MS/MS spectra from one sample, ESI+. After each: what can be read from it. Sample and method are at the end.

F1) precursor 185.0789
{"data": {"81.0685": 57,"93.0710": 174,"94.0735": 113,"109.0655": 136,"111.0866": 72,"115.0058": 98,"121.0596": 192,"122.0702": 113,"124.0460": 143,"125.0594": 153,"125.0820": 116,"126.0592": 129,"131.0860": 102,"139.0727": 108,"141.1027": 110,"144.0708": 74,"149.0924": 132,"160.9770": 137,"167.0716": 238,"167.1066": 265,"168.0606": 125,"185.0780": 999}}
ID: Losses from the precursor: CH2O2 to 139.0727. It comes off at 52 s.

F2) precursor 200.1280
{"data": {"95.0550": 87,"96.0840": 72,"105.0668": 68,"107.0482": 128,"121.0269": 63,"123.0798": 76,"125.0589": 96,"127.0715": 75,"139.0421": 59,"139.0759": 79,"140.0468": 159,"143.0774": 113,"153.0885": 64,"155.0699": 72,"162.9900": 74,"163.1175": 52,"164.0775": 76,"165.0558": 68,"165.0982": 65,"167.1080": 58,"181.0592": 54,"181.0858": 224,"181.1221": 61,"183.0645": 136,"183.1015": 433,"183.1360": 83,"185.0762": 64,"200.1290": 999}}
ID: The ion is C10H18NO3+. It comes off at 96 s.

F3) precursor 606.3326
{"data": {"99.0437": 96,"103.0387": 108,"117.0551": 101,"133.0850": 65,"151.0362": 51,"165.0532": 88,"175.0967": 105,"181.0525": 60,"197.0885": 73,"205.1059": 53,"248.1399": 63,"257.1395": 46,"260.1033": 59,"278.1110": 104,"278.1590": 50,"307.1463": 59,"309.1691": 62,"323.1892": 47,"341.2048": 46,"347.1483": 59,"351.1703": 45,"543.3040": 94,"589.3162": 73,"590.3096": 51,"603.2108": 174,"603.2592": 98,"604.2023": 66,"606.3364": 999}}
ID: By mass alone: 117.0551 C5H9O3+, 103.0387 C4H7O3+. It comes off at 194 s.

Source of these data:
Acquired on: maXis
Run type: blank
Dataset: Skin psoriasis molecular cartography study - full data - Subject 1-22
